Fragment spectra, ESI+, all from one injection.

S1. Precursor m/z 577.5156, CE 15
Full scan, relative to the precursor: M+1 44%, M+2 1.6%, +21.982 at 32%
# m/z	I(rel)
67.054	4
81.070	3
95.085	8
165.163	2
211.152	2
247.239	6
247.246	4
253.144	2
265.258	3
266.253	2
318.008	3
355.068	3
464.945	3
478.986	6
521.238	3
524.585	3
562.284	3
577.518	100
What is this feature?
Tentative composition C37H69O4+. A better scan would help confirm this. Elutes at 12.5 min.

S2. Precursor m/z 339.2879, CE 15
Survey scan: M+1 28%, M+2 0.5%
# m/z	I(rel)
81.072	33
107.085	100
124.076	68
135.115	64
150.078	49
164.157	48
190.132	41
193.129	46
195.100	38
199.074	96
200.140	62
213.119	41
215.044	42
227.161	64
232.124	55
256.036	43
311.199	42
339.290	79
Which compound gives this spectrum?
Unknown. Elutes at 12.5 min.

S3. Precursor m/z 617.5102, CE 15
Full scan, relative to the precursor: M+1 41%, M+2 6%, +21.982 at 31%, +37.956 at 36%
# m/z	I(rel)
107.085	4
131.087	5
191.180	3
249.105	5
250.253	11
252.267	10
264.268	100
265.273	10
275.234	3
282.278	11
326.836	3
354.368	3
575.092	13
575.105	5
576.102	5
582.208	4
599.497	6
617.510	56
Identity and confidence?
Ranked ion formulas (unconfirmed): C34H69N2O7+ 0.60. Top candidate: [M+H]+ of C34H68N2O7. Under C34H69N2O7+: fragments: 599.497 C34H67N2O6+, 282.278 C18H36NO+, 264.268 C18H34N+, 252.267 C17H34N+, 250.253 C17H32N+, 249.105 C9H17N2O6+. Elutes at 12.5 min.

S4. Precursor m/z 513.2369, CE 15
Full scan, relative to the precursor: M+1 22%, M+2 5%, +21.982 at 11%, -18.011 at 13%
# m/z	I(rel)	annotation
88.021	5	C3H6NS+
99.055	10	C4H7N2O+
113.060	5	C6H9O2+
131.119	6	C6H15N2O+
142.086	9	C7H12NO2+
184.099	12
229.146	6
243.117	7
261.126	56
262.129	11
359.104	10	C11H24N2O7PS+ (*SCCNC(=O)CCNC(=O)C(O)C(C)(C)COP(=O)(O)O)
415.260	100	C21H39N2O4S+ (*CC(C)(C)C(O)C(=O)NCCC(=O)NCCSC(=O)CCCCCCCCC)
416.255	7	C21H39NO5P+ loss of H3NO3S
416.267	28
417.261	13
422.467	16
422.476	8
446.392	8
What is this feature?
Likely decanoyl-4'-phosphopantetheine, CCCCCCCCCC(=O)SCCNC(=O)CCNC(=O)C(O)C(C)(C)COP(=O)(O)O (C21H41N2O8PS, [M+H]+). (p = 0.71). Elutes at 12.5 min.
Candidates for C21H41N2O8PS [M+H]+, with the chance of each: 0.71 decanoyl-4'-phosphopantetheine, CCCCCCCCCC(=O)SCCNC(=O)CCNC(=O)C(O)C(C)(C)COP(=O)(O)O; 0.29 other

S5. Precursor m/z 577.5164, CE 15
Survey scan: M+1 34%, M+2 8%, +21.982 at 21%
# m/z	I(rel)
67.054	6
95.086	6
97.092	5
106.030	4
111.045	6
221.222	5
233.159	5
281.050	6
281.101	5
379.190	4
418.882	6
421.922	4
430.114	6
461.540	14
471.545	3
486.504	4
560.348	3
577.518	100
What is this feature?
Tentative composition C37H69O4+. A better scan would help confirm this. Elutes at 12.5 min.

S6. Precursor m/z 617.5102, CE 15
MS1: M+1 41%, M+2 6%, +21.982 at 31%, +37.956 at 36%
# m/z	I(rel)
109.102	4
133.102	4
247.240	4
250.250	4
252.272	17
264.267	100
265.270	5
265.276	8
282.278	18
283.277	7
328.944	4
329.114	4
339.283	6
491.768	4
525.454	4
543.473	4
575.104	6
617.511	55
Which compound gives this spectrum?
Ranked ion formulas (unconfirmed): C34H69N2O7+ 0.15. Elutes at 12.5 min.

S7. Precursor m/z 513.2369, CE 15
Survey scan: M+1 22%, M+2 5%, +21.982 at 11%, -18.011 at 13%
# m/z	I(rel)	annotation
72.044	6	C3H6NO+
88.022	8	C3H6NS+
95.050	4	C6H7O+
98.983	7	H4O4P+
99.055	5	C4H7N2O+
142.084	5	C7H12NO2+
233.818	4
243.114	10
261.125	32
262.132	4
359.104	11	C11H24N2O7PS+ (*SCCNC(=O)CCNC(=O)C(O)C(C)(C)COP(=O)(O)O)
406.151	5
415.260	100	C21H39N2O4S+ (*CC(C)(C)C(O)C(=O)NCCC(=O)NCCSC(=O)CCCCCCCCC)
416.264	19
417.236	4
422.467	10
431.862	5
449.361	4
Which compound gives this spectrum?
Likely decanoyl-4'-phosphopantetheine, CCCCCCCCCC(=O)SCCNC(=O)CCNC(=O)C(O)C(C)(C)COP(=O)(O)O (C21H41N2O8PS, [M+H]+). (p = 0.72). Elutes at 12.5 min.
Candidates for C21H41N2O8PS [M+H]+, with the chance of each: 0.72 decanoyl-4'-phosphopantetheine, CCCCCCCCCC(=O)SCCNC(=O)CCNC(=O)C(O)C(C)(C)COP(=O)(O)O; 0.28 other

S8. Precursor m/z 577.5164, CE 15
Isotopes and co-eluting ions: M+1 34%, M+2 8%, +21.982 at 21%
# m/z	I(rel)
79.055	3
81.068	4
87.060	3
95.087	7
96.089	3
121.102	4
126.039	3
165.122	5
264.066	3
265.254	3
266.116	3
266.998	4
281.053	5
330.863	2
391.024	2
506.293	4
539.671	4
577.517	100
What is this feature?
Tentative composition C37H69O4+. A better scan would help confirm this. Elutes at 12.5 min.

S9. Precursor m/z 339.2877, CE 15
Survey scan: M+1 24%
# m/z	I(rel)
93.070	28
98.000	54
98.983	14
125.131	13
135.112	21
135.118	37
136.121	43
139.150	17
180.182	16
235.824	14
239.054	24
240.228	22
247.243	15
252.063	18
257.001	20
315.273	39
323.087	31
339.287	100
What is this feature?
Tentative composition C21H39O3+. May be an in-source fragment. Some main peaks are unassigned, so the spectrum may be mixed. Elutes at 12.5 min.

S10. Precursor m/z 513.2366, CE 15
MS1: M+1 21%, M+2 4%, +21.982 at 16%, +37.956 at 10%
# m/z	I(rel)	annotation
69.069	5	C5H9+
99.057	8
113.060	8	C6H9O2+
114.038	5	C5H8NS+
124.073	5
142.085	12	C7H12NO2+
184.097	8	C9H14NO3+
214.161	5	C12H24NS+
243.109	5
261.125	61
262.131	12
341.087	5
360.102	6
415.261	100	C21H39N2O4S+ (*CC(C)(C)C(O)C(=O)NCCC(=O)NCCSC(=O)CCCCCCCCC)
416.259	11
416.267	34
417.254	8
422.472	7
Which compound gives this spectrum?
Likely decanoyl-4'-phosphopantetheine, CCCCCCCCCC(=O)SCCNC(=O)CCNC(=O)C(O)C(C)(C)COP(=O)(O)O (C21H41N2O8PS, [M+H]+). (p = 0.71). Elutes at 12.5 min.
Candidates for C21H41N2O8PS [M+H]+, with the chance of each: 0.71 decanoyl-4'-phosphopantetheine, CCCCCCCCCC(=O)SCCNC(=O)CCNC(=O)C(O)C(C)(C)COP(=O)(O)O; 0.29 other

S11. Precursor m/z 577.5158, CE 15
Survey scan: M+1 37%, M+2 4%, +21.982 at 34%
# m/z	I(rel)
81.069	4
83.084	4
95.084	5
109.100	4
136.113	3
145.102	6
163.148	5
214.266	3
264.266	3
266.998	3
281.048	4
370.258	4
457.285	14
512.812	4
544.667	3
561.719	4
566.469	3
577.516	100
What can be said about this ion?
Tentative composition C37H69O4+. A better scan would help confirm this. Elutes at 12.5 min.

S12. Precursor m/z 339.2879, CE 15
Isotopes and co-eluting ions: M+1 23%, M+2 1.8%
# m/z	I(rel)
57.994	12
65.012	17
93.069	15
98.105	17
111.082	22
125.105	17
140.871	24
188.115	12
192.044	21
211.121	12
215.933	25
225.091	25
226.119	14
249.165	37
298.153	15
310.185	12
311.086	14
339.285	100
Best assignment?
Tentative composition C21H39O3+. May be an in-source fragment. Some main peaks are unassigned, so the spectrum may be mixed. Elutes at 12.5 min.

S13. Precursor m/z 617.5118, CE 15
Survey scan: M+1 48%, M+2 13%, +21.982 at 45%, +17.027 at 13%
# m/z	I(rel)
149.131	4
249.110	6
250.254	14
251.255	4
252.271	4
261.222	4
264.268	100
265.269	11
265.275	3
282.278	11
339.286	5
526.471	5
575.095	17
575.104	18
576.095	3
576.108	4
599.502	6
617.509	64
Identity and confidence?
Ranked ion formulas (unconfirmed): C34H69N2O7+ 0.21. Elutes at 12.5 min.

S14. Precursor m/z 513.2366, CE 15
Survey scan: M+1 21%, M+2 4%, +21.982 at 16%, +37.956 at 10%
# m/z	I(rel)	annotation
99.055	3
120.049	3
132.044	3
141.065	6	C6H9N2O2+
184.099	4
215.143	3
251.051	3
261.127	42
262.132	6
263.123	3
359.100	3
415.261	100	C21H39N2O4S+ (*CC(C)(C)C(O)C(=O)NCCC(=O)NCCSC(=O)CCCCCCCCC)
416.256	11	C21H39NO5P+ loss of H3NO3S
416.269	19
417.253	3
417.265	5
417.272	3
422.472	4
What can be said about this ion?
Likely decanoyl-4'-phosphopantetheine, CCCCCCCCCC(=O)SCCNC(=O)CCNC(=O)C(O)C(C)(C)COP(=O)(O)O (C21H41N2O8PS, [M+H]+). Class: Carboxylic acids and derivatives. (p = 0.72). Elutes at 12.5 min.
Candidates for C21H41N2O8PS [M+H]+, with the chance of each: 0.72 decanoyl-4'-phosphopantetheine, CCCCCCCCCC(=O)SCCNC(=O)CCNC(=O)C(O)C(C)(C)COP(=O)(O)O; 0.28 other

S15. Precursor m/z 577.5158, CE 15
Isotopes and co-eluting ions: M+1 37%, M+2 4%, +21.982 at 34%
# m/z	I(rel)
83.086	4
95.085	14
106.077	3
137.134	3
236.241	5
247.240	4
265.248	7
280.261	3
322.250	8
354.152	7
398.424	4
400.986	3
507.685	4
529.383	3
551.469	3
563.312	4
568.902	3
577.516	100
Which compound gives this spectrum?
Tentative composition C37H69O4+. A better scan would help confirm this. Elutes at 12.5 min.

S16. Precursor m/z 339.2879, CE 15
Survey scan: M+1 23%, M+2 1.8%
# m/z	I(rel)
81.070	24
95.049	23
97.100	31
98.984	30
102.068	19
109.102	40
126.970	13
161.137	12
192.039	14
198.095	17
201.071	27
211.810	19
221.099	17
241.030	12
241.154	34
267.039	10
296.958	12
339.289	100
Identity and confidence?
Tentative composition C21H39O3+. May be an in-source fragment. Elutes at 12.5 min.

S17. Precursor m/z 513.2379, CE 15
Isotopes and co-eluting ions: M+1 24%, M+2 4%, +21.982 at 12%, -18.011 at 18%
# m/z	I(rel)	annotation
88.022	4	C3H6NS+
99.054	16	C4H7N2O+
142.087	8	C7H12NO2+
155.143	7	C10H19O+ (*C(=O)CCCCCCCCC)
159.056	9
183.042	6
184.095	5	C9H14NO3+
243.118	8
261.127	46
262.124	5
262.131	11
263.127	5
332.140	4
360.110	5
396.662	30
415.260	100	C21H39N2O4S+ (*CC(C)(C)C(O)C(=O)NCCC(=O)NCCSC(=O)CCCCCCCCC)
416.262	30
417.257	10
Best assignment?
Likely decanoyl-4'-phosphopantetheine, CCCCCCCCCC(=O)SCCNC(=O)CCNC(=O)C(O)C(C)(C)COP(=O)(O)O (C21H41N2O8PS, [M+H]+). Class: Carboxylic acids and derivatives. (p = 0.72). Elutes at 12.5 min.
Candidates for C21H41N2O8PS [M+H]+, with the chance of each: 0.72 decanoyl-4'-phosphopantetheine, CCCCCCCCCC(=O)SCCNC(=O)CCNC(=O)C(O)C(C)(C)COP(=O)(O)O; 0.28 other

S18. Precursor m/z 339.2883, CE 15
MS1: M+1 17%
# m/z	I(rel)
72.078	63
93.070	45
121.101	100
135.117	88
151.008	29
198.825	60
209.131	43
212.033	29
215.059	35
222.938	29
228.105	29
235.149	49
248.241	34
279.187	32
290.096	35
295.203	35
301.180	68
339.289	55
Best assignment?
Tentative composition C21H39O3+. May be an in-source fragment. Some main peaks are unassigned, so the spectrum may be mixed. Elutes at 12.5 min.

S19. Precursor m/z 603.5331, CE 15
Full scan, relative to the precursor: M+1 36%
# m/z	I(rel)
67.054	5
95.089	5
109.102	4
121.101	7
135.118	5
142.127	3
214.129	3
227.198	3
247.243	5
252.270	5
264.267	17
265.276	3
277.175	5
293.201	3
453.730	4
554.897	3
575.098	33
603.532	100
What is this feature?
Tentative composition C39H71O4+. Elutes at 12.5 min.

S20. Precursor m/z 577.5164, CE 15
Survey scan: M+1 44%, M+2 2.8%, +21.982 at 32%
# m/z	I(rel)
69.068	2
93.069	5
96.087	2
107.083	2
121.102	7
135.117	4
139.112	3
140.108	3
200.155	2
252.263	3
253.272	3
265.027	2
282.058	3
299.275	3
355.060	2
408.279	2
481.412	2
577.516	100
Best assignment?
Tentative composition C37H69O4+. A better scan would help confirm this. Elutes at 12.5 min.

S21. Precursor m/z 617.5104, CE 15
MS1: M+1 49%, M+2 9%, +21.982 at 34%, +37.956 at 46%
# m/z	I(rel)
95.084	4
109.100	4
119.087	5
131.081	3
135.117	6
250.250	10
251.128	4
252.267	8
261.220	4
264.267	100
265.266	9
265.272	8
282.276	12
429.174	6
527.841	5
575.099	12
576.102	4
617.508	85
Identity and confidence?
Ranked ion formulas (unconfirmed): C34H69N2O7+ 0.10. Elutes at 12.6 min.

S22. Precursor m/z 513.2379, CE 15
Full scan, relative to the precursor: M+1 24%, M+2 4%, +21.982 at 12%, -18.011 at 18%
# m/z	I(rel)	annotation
98.985	11	H4O4P+
99.056	7	C4H7N2O+
159.055	5
175.058	9
184.096	14	C9H14NO3+
198.808	29
215.142	10	C15H19O+
243.118	5
260.274	6
261.125	40
262.127	9
317.960	6
325.187	6
359.104	6	C11H24N2O7PS+ (*SCCNC(=O)CCNC(=O)C(O)C(C)(C)COP(=O)(O)O)
373.932	6
415.260	100	C21H39N2O4S+ (*CC(C)(C)C(O)C(=O)NCCC(=O)NCCSC(=O)CCCCCCCCC)
416.260	13
417.266	10
Annotation?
Likely decanoyl-4'-phosphopantetheine, CCCCCCCCCC(=O)SCCNC(=O)CCNC(=O)C(O)C(C)(C)COP(=O)(O)O (C21H41N2O8PS, [M+H]+). (p = 0.71). Elutes at 12.6 min.
Candidates for C21H41N2O8PS [M+H]+, with the chance of each: 0.71 decanoyl-4'-phosphopantetheine, CCCCCCCCCC(=O)SCCNC(=O)CCNC(=O)C(O)C(C)(C)COP(=O)(O)O; 0.29 other

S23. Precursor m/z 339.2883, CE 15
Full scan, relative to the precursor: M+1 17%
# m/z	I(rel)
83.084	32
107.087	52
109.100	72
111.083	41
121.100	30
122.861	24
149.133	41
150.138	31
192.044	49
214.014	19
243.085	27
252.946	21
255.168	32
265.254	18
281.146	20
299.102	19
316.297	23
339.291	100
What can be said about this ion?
Tentative composition C21H39O3+. Some main peaks are unassigned, so the spectrum may be mixed. Elutes at 12.6 min.

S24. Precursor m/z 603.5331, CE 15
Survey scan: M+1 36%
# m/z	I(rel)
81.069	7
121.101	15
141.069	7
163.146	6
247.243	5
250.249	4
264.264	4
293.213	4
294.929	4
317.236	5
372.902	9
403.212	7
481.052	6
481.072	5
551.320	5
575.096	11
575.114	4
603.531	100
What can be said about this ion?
Tentative composition C39H71O4+. Elutes at 12.6 min.

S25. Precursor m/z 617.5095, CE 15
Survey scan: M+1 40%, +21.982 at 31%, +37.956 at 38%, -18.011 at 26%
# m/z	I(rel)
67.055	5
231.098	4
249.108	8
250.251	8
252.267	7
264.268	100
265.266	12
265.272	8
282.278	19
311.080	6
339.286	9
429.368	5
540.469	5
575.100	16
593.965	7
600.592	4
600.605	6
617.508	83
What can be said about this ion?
Ranked ion formulas (unconfirmed): C34H69N2O7+ 0.50. Elutes at 12.6 min.

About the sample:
Instrument: Waters SYNAPT G2-S
